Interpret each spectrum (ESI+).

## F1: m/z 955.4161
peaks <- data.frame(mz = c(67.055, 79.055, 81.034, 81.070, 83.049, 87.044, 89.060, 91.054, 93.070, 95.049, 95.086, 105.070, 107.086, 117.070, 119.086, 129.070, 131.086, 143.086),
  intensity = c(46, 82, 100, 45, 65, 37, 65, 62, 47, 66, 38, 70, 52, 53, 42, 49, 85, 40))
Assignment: Fragments with one fitting formula: 143.086 C11H11+, 131.086 C10H11+, 129.070 C10H9+, 119.086 C9H11+, 117.070 C9H9+, 107.086 C8H11+, 105.070 C8H9+, 95.086 C7H11+, 95.049 C6H7O+, 93.070 C7H9+, 91.054 C7H7+, 89.060 C4H9O2+, 87.044 C4H7O2+, 83.049 C5H7O+, 81.070 C6H9+, 81.034 C5H5O+, 79.055 C6H7+, 67.055 C5H7+. tR 6.1 min.

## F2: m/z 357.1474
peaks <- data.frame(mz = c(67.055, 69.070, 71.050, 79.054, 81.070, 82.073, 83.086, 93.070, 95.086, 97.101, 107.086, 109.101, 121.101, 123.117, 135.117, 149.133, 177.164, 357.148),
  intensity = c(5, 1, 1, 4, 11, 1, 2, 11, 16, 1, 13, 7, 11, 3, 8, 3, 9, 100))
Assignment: Candidate ion formulas, none certain: C24H21O3+ (97% of fragment height). Under C24H21O3+: fragments: 121.101 C9H13+, 109.101 C8H13+, 107.086 C8H11+, 95.086 C7H11+, 93.070 C7H9+, 83.086 C6H11+, 81.070 C6H9+, 79.054 C6H7+, 71.050 C4H7O+, 69.070 C5H9+, 67.055 C5H7+. tR 6.1 min.

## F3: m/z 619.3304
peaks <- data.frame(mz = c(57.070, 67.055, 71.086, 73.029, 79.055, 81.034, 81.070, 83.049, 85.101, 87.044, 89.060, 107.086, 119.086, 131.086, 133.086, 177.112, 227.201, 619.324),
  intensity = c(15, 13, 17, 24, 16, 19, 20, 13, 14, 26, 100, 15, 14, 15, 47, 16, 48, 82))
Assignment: Candidate ion formulas, none certain: C30H51O13+ (100% of fragment height). Fragments with one fitting formula: 131.086 C10H11+, 119.086 C9H11+, 107.086 C8H11+, 89.060 C4H9O2+, 87.044 C4H7O2+, 85.101 C6H13+, 83.049 C5H7O+, 81.070 C6H9+, 81.034 C5H5O+, 79.055 C6H7+, 73.029 C3H5O2+, 71.086 C5H11+, 67.055 C5H7+, 57.070 C4H9+. tR 6.1 min.

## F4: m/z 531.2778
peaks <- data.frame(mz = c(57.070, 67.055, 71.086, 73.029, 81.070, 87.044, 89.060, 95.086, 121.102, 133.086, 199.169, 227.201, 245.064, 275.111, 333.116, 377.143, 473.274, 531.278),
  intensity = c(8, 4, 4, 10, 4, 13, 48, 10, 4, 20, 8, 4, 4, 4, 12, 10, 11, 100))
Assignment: Best ion formula, uncertain: C24H44NaO11+. tR 6.1 min.
Annotated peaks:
  531.278: C24H44NaO11+ precursor
  377.143: C14H26NaO10+
  333.116: C12H22NaO9+
  275.111: C10H20NaO7+
  245.064: C8H14NaO7+
  227.201: C14H27O2+
  199.169: C12H23O2+
  121.102: C9H13+
  95.086: C7H11+
  89.060: C4H9O2+
  87.044: C4H7O2+
  81.070: C6H9+
  73.029: C3H5O2+
  71.086: C5H11+
  67.055: C5H7+
  57.070: C4H9+

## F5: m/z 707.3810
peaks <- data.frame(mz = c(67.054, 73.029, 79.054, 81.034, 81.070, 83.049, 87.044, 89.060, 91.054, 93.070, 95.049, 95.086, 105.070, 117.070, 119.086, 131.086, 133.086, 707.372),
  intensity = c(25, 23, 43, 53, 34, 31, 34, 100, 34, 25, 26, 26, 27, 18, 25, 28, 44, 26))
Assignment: Candidate ion formulas, none certain: C41H55O10+ (100% of fragment height); C34H59O15+ (100% of fragment height); C29H59N2O17+ (100% of fragment height). Fragments with one fitting formula: 131.086 C10H11+, 119.086 C9H11+, 117.070 C9H9+, 105.070 C8H9+, 95.086 C7H11+, 95.049 C6H7O+, 93.070 C7H9+, 91.054 C7H7+, 89.060 C4H9O2+, 87.044 C4H7O2+, 83.049 C5H7O+, 81.070 C6H9+, 81.034 C5H5O+, 79.054 C6H7+, 73.029 C3H5O2+, 67.054 C5H7+. tR 6.1 min.

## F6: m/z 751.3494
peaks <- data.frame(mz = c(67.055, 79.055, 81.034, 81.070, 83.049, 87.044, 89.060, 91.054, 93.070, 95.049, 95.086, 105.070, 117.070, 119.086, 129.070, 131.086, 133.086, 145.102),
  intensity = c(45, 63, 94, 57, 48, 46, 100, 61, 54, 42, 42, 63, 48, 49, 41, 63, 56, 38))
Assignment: Candidate ion formulas, none certain: C33H55N2O17+ (100% of fragment height). Fragments with one fitting formula: 145.102 C11H13+, 131.086 C10H11+, 129.070 C10H9+, 119.086 C9H11+, 117.070 C9H9+, 105.070 C8H9+, 95.086 C7H11+, 95.049 C6H7O+, 93.070 C7H9+, 91.054 C7H7+, 89.060 C4H9O2+, 87.044 C4H7O2+, 83.049 C5H7O+, 81.070 C6H9+, 81.034 C5H5O+, 79.055 C6H7+, 67.055 C5H7+. tR 6.1 min.

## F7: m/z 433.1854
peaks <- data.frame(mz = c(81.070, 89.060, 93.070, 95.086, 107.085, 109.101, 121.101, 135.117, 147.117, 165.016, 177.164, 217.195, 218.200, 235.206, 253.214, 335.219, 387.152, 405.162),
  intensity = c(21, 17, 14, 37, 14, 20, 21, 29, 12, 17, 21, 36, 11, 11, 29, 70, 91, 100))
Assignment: Fragments with one fitting formula: 147.117 C11H15+, 135.117 C10H15+, 121.101 C9H13+, 109.101 C8H13+, 107.085 C8H11+, 95.086 C7H11+, 93.070 C7H9+, 89.060 C4H9O2+, 81.070 C6H9+. tR 6.1 min.

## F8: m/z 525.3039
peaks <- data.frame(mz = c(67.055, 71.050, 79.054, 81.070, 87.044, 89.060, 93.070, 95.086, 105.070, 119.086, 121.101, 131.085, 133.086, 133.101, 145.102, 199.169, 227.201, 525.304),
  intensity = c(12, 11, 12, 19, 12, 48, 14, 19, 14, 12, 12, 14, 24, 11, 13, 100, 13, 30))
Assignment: Candidate ion formulas, none certain: C28H45O9+ (96% of fragment height). Fragments with one fitting formula: 145.102 C11H13+, 131.085 C10H11+, 121.101 C9H13+, 119.086 C9H11+, 105.070 C8H9+, 95.086 C7H11+, 93.070 C7H9+, 89.060 C4H9O2+, 87.044 C4H7O2+, 81.070 C6H9+, 79.054 C6H7+, 71.050 C4H7O+, 67.055 C5H7+. tR 6.1 min.

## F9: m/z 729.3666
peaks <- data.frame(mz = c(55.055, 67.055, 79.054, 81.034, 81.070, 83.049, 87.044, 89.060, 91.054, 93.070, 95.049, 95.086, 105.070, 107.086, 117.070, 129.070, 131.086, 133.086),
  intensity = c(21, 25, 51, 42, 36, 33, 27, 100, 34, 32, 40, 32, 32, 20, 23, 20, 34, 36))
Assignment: Candidate ion formulas, none certain: C36H57O15+ (100% of fragment height). Fragments with one fitting formula: 131.086 C10H11+, 129.070 C10H9+, 117.070 C9H9+, 107.086 C8H11+, 105.070 C8H9+, 95.086 C7H11+, 95.049 C6H7O+, 93.070 C7H9+, 91.054 C7H7+, 89.060 C4H9O2+, 87.044 C4H7O2+, 83.049 C5H7O+, 81.070 C6H9+, 81.034 C5H5O+, 79.054 C6H7+, 67.055 C5H7+, 55.055 C4H7+. tR 6.1 min.

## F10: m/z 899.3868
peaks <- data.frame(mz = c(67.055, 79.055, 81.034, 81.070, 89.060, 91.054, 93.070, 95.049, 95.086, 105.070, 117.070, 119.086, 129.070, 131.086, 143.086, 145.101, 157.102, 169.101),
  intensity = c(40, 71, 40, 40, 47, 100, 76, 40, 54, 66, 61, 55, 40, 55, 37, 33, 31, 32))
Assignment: Fragments with one fitting formula: 169.101 C13H13+, 157.102 C12H13+, 145.101 C11H13+, 143.086 C11H11+, 131.086 C10H11+, 129.070 C10H9+, 119.086 C9H11+, 117.070 C9H9+, 105.070 C8H9+, 95.086 C7H11+, 95.049 C6H7O+, 93.070 C7H9+, 91.054 C7H7+, 89.060 C4H9O2+, 81.070 C6H9+, 81.034 C5H5O+, 79.055 C6H7+, 67.055 C5H7+. tR 6.1 min.

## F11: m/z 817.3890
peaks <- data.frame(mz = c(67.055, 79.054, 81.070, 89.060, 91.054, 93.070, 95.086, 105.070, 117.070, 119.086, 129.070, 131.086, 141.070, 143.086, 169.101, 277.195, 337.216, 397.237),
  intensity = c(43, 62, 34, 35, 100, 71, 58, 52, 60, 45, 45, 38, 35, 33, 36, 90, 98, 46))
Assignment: Fragments with one fitting formula: 169.101 C13H13+, 143.086 C11H11+, 141.070 C11H9+, 131.086 C10H11+, 129.070 C10H9+, 119.086 C9H11+, 117.070 C9H9+, 105.070 C8H9+, 95.086 C7H11+, 93.070 C7H9+, 91.054 C7H7+, 89.060 C4H9O2+, 81.070 C6H9+, 79.054 C6H7+, 67.055 C5H7+. tR 6.1 min.

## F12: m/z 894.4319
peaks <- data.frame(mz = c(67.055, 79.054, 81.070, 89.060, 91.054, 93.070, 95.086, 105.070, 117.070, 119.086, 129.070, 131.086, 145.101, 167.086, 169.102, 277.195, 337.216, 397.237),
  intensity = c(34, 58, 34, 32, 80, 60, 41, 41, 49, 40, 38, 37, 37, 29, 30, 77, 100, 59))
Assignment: Fragments with one fitting formula: 169.102 C13H13+, 145.101 C11H13+, 131.086 C10H11+, 129.070 C10H9+, 119.086 C9H11+, 117.070 C9H9+, 105.070 C8H9+, 95.086 C7H11+, 93.070 C7H9+, 91.054 C7H7+, 89.060 C4H9O2+, 81.070 C6H9+, 79.054 C6H7+, 67.055 C5H7+. tR 6.1 min.

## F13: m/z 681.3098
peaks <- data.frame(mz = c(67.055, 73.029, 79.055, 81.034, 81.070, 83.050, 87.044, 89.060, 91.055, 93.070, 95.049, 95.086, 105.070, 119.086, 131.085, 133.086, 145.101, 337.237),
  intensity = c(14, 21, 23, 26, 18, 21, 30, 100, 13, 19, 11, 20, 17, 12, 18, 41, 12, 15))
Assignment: Candidate ion formulas, none certain: C34H49O14+ (100% of fragment height); C27H54O17P+ (100% of fragment height). If right, neutral C34H48O14, [M+H]+. Under C34H49O14+: main product ions: 337.237 C20H33O4+, 145.101 C11H13+, 131.085 C10H11+, 119.086 C9H11+, 105.070 C8H9+, 95.086 C7H11+, 95.049 C6H7O+, 93.070 C7H9+, 91.055 C7H7+, 89.060 C4H9O2+, 87.044 C4H7O2+, 83.050 C5H7O+, 81.070 C6H9+, 81.034 C5H5O+, 79.055 C6H7+, 73.029 C3H5O2+, 67.055 C5H7+. tR 6.1 min.

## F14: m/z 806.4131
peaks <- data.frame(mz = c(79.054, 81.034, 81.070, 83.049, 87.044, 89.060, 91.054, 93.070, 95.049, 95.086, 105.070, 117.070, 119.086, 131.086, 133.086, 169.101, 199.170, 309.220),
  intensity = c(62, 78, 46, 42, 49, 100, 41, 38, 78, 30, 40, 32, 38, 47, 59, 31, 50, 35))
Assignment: Fragments with one fitting formula: 169.101 C13H13+, 131.086 C10H11+, 119.086 C9H11+, 117.070 C9H9+, 105.070 C8H9+, 95.086 C7H11+, 95.049 C6H7O+, 93.070 C7H9+, 91.054 C7H7+, 89.060 C4H9O2+, 87.044 C4H7O2+, 83.049 C5H7O+, 81.070 C6H9+, 81.034 C5H5O+, 79.054 C6H7+. tR 6.1 min.

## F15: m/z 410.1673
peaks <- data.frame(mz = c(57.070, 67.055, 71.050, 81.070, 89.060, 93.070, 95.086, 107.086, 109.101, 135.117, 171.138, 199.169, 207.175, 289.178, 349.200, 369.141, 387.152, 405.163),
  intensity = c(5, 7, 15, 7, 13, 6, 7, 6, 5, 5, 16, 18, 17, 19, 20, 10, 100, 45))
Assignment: Fragments with one fitting formula: 171.138 C10H19O2+, 109.101 C8H13+, 107.086 C8H11+, 95.086 C7H11+, 93.070 C7H9+, 89.060 C4H9O2+, 81.070 C6H9+, 71.050 C4H7O+, 67.055 C5H7+, 57.070 C4H9+. tR 6.2 min.

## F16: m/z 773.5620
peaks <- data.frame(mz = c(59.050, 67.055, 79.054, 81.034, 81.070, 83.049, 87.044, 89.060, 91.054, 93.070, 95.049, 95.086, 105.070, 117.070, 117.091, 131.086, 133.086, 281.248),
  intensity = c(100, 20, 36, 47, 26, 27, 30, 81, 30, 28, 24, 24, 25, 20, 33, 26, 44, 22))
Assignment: [M+H]+ of C39H80O14; best candidate, uncertain: CC(O)COC(C)COC(C)COC(C)COC(C)COC(C)COC(C)COC(C)COC(C)COC(C)COC(C)COC(C)COC(C)CO. A better scan would help confirm this. tR 6.2 min.
Candidates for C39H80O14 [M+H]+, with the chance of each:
  CC(O)COC(C)COC(C)COC(C)COC(C)COC(C)COC(C)COC(C)COC(C)COC(C)COC(C)COC(C)COC(C)CO 0.60
  none of these 0.40
Annotated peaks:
  281.248: C18H33O2+
  131.086: C10H11+
  117.091: C6H13O2+
  117.070: C9H9+
  105.070: C8H9+
  95.086: C7H11+
  95.049: C6H7O+
  93.070: C7H9+
  91.054: C7H7+
  89.060: C4H9O2+
  87.044: C4H7O2+
  83.049: C5H7O+
  81.070: C6H9+
  81.034: C5H5O+
  79.054: C6H7+
  67.055: C5H7+
  59.050: C3H7O+

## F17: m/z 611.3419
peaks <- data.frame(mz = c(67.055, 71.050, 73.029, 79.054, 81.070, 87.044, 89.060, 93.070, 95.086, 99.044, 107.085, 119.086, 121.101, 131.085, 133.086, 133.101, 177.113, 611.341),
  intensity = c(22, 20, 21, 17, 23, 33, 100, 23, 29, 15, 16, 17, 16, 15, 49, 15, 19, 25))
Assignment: Candidate ion formulas, none certain: C32H51O11+ (100% of fragment height). If right, neutral C32H50O11, [M+H]+. Under C32H51O11+: main product ions: 131.085 C10H11+, 121.101 C9H13+, 119.086 C9H11+, 107.085 C8H11+, 99.044 C5H7O2+, 95.086 C7H11+, 93.070 C7H9+, 89.060 C4H9O2+, 87.044 C4H7O2+, 81.070 C6H9+, 79.054 C6H7+, 73.029 C3H5O2+, 71.050 C4H7O+, 67.055 C5H7+. tR 6.2 min.

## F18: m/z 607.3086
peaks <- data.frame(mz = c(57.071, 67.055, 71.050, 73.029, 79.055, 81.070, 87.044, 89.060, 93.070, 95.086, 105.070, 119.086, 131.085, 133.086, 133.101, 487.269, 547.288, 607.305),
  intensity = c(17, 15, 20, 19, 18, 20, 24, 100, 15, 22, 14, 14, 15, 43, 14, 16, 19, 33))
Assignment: Candidate ion formulas, none certain: C30H48NaO11+ (100% of fragment height). Losses from the precursor: C2H4O2 to 547.288. Fragments with one fitting formula: 131.085 C10H11+, 119.086 C9H11+, 105.070 C8H9+, 95.086 C7H11+, 93.070 C7H9+, 89.060 C4H9O2+, 87.044 C4H7O2+, 81.070 C6H9+, 79.055 C6H7+, 73.029 C3H5O2+, 71.050 C4H7O+, 67.055 C5H7+, 57.071 C4H9+. tR 6.2 min.

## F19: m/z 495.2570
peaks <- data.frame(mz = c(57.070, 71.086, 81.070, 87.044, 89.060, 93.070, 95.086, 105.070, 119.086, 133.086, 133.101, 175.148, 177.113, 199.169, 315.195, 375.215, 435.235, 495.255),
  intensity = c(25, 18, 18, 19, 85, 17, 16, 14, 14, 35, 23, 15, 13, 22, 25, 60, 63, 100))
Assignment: C24H40NaO9+; most likely C24H40O9 as [M+Na]+. No structure assigned. tR 6.2 min.
Annotated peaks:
  495.255: C24H40NaO9+ precursor
  435.235: C22H36NaO7+ (C2H4O2 lost)
  315.195: C18H28NaO3+
  199.169: C12H23O2+
  175.148: C13H19+
  119.086: C9H11+
  105.070: C8H9+
  95.086: C7H11+
  93.070: C7H9+
  89.060: C4H9O2+
  87.044: C4H7O2+
  81.070: C6H9+
  71.086: C5H11+
  57.070: C4H9+

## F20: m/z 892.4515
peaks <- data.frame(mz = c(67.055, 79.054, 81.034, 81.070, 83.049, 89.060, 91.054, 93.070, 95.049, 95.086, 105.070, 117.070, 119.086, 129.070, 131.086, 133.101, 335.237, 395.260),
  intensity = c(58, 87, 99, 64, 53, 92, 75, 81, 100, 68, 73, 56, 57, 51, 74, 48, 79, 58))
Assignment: Fragments with one fitting formula: 131.086 C10H11+, 129.070 C10H9+, 119.086 C9H11+, 117.070 C9H9+, 105.070 C8H9+, 95.086 C7H11+, 95.049 C6H7O+, 93.070 C7H9+, 91.054 C7H7+, 89.060 C4H9O2+, 83.049 C5H7O+, 81.070 C6H9+, 81.034 C5H5O+, 79.054 C6H7+, 67.055 C5H7+. tR 6.2 min.

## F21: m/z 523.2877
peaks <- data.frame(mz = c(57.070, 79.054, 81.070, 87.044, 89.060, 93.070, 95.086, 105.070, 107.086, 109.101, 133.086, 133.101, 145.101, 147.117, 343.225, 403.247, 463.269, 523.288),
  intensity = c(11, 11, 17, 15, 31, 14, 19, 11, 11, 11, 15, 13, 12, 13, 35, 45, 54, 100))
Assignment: C26H44NaO9+; most likely C26H44O9 as [M+Na]+. No structure assigned. tR 6.2 min.
Annotated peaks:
  523.288: C26H44NaO9+ precursor
  343.225: C20H32NaO3+
  147.117: C11H15+
  145.101: C11H13+
  109.101: C8H13+
  107.086: C8H11+
  105.070: C8H9+
  95.086: C7H11+
  93.070: C7H9+
  89.060: C4H9O2+
  87.044: C4H7O2+
  81.070: C6H9+
  79.054: C6H7+
  57.070: C4H9+

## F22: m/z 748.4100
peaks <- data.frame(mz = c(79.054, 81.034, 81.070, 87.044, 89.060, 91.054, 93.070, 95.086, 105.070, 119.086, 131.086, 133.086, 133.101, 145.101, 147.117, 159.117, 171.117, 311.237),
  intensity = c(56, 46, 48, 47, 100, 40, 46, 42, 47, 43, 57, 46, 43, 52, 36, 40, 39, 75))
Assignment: C36H62NO15+; most likely C36H58O15 as [M+NH4]+. No structure assigned. tR 6.2 min.
Annotated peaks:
  311.237: C22H31O+
  171.117: C13H15+
  159.117: C12H15+
  147.117: C11H15+
  145.101: C11H13+
  131.086: C10H11+
  119.086: C9H11+
  105.070: C8H9+
  95.086: C7H11+
  93.070: C7H9+
  91.054: C7H7+
  89.060: C4H9O2+
  87.044: C4H7O2+
  81.070: C6H9+
  81.034: C5H5O+
  79.054: C6H7+

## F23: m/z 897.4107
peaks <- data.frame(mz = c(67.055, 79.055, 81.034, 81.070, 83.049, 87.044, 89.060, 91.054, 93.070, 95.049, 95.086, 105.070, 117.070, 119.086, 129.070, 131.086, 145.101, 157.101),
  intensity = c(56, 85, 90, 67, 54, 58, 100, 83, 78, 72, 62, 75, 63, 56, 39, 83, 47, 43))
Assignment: Fragments with one fitting formula: 157.101 C12H13+, 145.101 C11H13+, 131.086 C10H11+, 129.070 C10H9+, 119.086 C9H11+, 117.070 C9H9+, 105.070 C8H9+, 95.086 C7H11+, 95.049 C6H7O+, 93.070 C7H9+, 91.054 C7H7+, 89.060 C4H9O2+, 87.044 C4H7O2+, 83.049 C5H7O+, 81.070 C6H9+, 81.034 C5H5O+, 79.055 C6H7+, 67.055 C5H7+. tR 6.2 min.

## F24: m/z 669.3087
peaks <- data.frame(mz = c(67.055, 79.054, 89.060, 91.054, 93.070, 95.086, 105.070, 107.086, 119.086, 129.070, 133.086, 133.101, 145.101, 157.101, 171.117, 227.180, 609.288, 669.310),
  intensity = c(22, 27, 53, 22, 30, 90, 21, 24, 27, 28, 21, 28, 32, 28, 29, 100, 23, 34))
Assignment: Candidate ion formulas, none certain: C33H49O14+ (100% of fragment height); C28H49N2O16+ (100% of fragment height); C26H54O17P+ (100% of fragment height). Losses from the precursor: C2H4O2 to 609.288. Fragments with one fitting formula: 171.117 C13H15+, 157.101 C12H13+, 145.101 C11H13+, 129.070 C10H9+, 119.086 C9H11+, 107.086 C8H11+, 105.070 C8H9+, 95.086 C7H11+, 93.070 C7H9+, 91.054 C7H7+, 89.060 C4H9O2+, 79.054 C6H7+, 67.055 C5H7+. tR 6.2 min.

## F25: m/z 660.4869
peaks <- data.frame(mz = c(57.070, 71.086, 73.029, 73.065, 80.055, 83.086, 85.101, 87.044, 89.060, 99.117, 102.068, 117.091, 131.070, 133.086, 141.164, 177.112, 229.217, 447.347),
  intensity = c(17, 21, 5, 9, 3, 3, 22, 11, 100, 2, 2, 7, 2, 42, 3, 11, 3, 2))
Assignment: [M+NH4]+ of C32H66O12; a weak lead is CCCCCCCCCCOCCOCCOCCOCCOCCOCCOCCOCCOCCOCCOCCO or something close to it. Class: Organooxygen compounds. tR 6.2 min.
Candidates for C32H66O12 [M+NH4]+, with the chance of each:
  CCCCCCCCCCOCCOCCOCCOCCOCCOCCOCCOCCOCCOCCOCCO 0.61
  none of these 0.39
Annotated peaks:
  117.091: C6H13O2+
  89.060: C4H9O2+
  87.044: C4H7O2+
  85.101: C6H13+
  73.065: C4H9O+
  73.029: C3H5O2+
  71.086: C5H11+
  57.070: C4H9+

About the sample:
Species: Homo sapiens
Mass spectrometer: Q Exactive
Material: feces
Swab type: S1
Extract: 50% ethanol
Method: C18 RP-UHPLC Q Exactive positive
Title: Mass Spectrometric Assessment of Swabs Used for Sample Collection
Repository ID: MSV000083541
